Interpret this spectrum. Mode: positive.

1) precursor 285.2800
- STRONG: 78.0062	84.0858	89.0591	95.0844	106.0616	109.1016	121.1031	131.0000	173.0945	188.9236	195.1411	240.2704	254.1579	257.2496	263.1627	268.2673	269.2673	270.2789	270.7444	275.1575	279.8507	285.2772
Ion formula probably C18H37O2+. Some main peaks are unassigned, so the spectrum may be mixed. Elutes at 6.7 min.

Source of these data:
Organism or sample type: Mus musculus
Mass spectrometer: maXis
Treatment: high-fat diet
Genotype: Cd8a knockout
Health: NASH, HCC, CD8KO
Antibiotics: none
Strain: C57Bl/6
Time: 11 months
Method: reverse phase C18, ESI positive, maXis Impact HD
Extract: ethanol-water (9:1)
Material: feces
Data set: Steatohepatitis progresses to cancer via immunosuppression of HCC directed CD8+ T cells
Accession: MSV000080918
